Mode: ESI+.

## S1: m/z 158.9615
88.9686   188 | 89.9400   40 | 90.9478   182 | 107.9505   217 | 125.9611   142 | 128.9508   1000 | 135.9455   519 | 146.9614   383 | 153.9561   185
Likely inorganic or metal-containing ion. Eluted at 0.5 min.

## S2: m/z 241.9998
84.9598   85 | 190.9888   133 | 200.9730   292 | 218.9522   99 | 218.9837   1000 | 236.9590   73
Likely inorganic or metal-containing ion. Eluted at 0.6 min.

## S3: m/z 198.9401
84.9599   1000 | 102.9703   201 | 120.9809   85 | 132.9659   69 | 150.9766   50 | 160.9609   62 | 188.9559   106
Likely inorganic or metal-containing ion. Eluted at 0.6 min.

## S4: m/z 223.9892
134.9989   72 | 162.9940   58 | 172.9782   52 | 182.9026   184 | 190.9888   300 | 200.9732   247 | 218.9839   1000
Likely metal adduct ion. Eluted at 0.6 min.

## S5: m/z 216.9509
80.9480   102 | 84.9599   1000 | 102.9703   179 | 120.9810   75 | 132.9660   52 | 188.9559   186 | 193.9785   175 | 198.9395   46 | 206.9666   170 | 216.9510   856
Likely inorganic or metal-containing ion. Eluted at 0.6 min.

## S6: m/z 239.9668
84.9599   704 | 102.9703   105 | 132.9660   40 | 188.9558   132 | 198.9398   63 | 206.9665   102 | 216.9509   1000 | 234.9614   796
Likely inorganic or metal-containing ion. Eluted at 0.6 min.

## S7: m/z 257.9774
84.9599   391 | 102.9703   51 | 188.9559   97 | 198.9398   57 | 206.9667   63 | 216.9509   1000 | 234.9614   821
Likely inorganic or metal-containing ion. Eluted at 0.6 min.

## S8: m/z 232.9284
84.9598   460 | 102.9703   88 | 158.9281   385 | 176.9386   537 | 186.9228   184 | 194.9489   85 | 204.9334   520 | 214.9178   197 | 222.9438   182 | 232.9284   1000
Likely inorganic or metal-containing ion. Eluted at 0.6 min.

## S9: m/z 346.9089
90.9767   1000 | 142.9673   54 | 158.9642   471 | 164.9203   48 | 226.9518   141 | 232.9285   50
Likely inorganic or metal-containing ion. Eluted at 0.6 min.

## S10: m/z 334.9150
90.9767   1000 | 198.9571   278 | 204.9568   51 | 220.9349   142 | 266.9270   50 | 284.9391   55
Likely inorganic or metal-containing ion. Eluted at 0.6 min.

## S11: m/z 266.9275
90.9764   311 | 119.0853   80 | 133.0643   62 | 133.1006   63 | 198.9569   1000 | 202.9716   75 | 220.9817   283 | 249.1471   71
Likely inorganic or metal-containing ion. Eluted at 0.6 min.

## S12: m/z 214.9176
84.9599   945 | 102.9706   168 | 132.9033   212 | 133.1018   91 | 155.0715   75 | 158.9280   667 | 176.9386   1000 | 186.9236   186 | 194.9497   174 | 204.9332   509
Likely inorganic or metal-containing ion. Eluted at 0.6 min.

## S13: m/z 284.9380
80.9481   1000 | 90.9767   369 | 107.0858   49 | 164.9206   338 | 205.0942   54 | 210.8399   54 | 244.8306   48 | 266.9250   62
Likely inorganic or metal-containing ion. Eluted at 0.6 min.

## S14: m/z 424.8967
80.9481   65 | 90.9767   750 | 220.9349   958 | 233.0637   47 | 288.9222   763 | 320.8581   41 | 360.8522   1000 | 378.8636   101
Likely inorganic or metal-containing ion. Eluted at 0.6 min.

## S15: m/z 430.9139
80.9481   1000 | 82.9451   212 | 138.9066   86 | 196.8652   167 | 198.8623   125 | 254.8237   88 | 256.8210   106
Likely inorganic or metal-containing ion. Eluted at 0.6 min.

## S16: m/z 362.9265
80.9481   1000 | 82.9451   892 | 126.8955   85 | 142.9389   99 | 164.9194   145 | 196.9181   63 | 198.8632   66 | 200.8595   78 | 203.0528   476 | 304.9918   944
Likely inorganic or metal-containing ion. Eluted at 0.6 min.

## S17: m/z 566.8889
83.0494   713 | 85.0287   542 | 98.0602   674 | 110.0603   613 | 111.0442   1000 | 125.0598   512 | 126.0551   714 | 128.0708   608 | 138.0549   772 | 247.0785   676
Likely inorganic or metal-containing ion. This scan alone may not settle the call. Eluted at 0.6 min.

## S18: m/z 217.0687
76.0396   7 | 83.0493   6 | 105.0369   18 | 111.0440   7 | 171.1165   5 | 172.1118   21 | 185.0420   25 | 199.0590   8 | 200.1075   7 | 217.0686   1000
Tentative composition C7H14NaO6+. This scan alone may not settle the call. Eluted at 0.6 min.

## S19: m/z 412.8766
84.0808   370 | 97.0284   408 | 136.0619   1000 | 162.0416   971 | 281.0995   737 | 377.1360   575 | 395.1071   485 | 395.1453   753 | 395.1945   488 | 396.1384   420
By mass alone: 162.0416 C6H4N5O+, 136.0619 C5H6N5+, 97.0284 C5H5O2+, 84.0808 C5H10N+. Commonly read as 136.0619 (protonated adenine), 84.0808 (lysine or pipecolate immonium), though other structures fit. No formula scored well. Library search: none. Eluted at 0.7 min.

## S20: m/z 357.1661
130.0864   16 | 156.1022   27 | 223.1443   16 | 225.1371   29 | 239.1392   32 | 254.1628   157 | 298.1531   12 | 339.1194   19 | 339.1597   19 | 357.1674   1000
Tentative composition C16H25N2O7+. This ion alone may not settle the call. Eluted at 0.7 min.
Peak formulas, by exact mass: m/z 130.0864 C6H12NO2+; m/z 156.1022 C8H14NO2+; m/z 223.1443 C12H19N2O2+; m/z 225.1371 C12H19NO3+•; m/z 239.1392 C12H19N2O3+; m/z 254.1628 C13H22N2O3+•; m/z 357.1674 C16H25N2O7+ (precursor)

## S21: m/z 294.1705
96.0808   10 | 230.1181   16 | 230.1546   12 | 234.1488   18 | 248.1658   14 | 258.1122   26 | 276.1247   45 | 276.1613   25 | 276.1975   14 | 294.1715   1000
Ion formula C16H24NO4+; adduct and structure open. This scan alone may not settle the call. Eluted at 0.7 min.

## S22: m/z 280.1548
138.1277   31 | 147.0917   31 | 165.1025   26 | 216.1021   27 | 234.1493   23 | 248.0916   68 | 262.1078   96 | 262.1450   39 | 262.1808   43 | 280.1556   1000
Ion formula C15H22NO4+; adduct and structure open. This scan alone may not settle the call. Eluted at 0.7 min.

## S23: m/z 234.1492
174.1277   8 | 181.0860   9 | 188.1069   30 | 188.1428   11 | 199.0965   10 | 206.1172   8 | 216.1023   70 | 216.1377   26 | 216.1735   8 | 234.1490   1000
Ion formula C14H20NO2+; adduct and structure open. Eluted at 0.7 min.
Peak formulas, by exact mass: m/z 174.1277 C12H16N+; m/z 188.1069 C12H14NO+; m/z 188.1428 C13H18N+; m/z 206.1172 C12H16NO2+; m/z 216.1377 C14H18NO+; m/z 234.1490 C14H20NO2+ (precursor)

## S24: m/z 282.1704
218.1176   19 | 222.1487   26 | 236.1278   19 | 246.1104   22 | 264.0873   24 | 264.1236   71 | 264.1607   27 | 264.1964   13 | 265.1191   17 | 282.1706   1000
Tentative composition C15H24NO4+. Eluted at 0.7 min.

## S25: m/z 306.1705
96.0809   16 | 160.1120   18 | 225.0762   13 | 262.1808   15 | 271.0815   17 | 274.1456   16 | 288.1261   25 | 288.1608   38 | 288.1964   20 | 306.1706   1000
Ion formula C17H24NO4+; adduct and structure open. This scan alone may not settle the call. Eluted at 0.7 min.

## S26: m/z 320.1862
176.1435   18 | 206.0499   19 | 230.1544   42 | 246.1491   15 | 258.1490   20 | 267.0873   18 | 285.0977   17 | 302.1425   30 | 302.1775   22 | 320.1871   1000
Tentative composition C18H26NO4+. This scan alone may not settle the call. Eluted at 0.7 min.
Peak formulas, by exact mass: m/z 176.1435 C12H18N+; m/z 230.1544 C15H20NO+; m/z 246.1491 C15H20NO2+; m/z 258.1490 C16H20NO2+; m/z 320.1871 C18H26NO4+ (precursor)

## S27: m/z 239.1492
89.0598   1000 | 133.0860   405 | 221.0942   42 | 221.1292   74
Likely pentaethylene glycol, OCCOCCOCCOCCOCCO (C10H22O6, [M+H]+). Eluted at 0.7 min.
Ranked candidates for C10H22O6 [M+H]+: pentaethylene glycol, OCCOCCOCCOCCOCCO, p=84%; none of these, p=16%
Peak formulas, by exact mass: m/z 89.0598 C4H9O2+; m/z 133.0860 C6H13O3+

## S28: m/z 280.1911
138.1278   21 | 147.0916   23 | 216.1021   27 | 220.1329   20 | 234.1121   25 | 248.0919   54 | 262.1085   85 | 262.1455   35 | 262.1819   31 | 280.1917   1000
Ion formula C16H26NO3+; adduct and structure open. This scan alone may not settle the call. Eluted at 0.7 min.

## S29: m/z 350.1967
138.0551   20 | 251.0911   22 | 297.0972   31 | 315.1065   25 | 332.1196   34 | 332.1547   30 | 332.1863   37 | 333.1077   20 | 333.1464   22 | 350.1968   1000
C19H28NO5+; most likely C19H27NO5 as [M+H]+. No structure assigned. This scan alone may not settle the call. Eluted at 0.7 min.
Peak formulas, by exact mass: m/z 138.0551 C7H8NO2+; m/z 251.0911 C13H15O5+; m/z 332.1863 C19H26NO4+; m/z 350.1968 C19H28NO5+ (precursor)

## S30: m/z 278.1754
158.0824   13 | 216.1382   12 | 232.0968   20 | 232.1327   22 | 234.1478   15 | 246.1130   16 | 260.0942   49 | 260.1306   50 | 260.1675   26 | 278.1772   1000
Precursor loses C2H6O to 232.1327. No formula scored well. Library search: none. Eluted at 0.7 min.

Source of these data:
Source given for the study: environmental samples
Acquired on: Q Exactive
Study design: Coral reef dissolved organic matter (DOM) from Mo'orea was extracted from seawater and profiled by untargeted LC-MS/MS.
Material: seawater DOM (PPL extract)
Method: Q Exactive LC-MS/MS, PPL extract
Setting: coral reef, Mo'orea
Study: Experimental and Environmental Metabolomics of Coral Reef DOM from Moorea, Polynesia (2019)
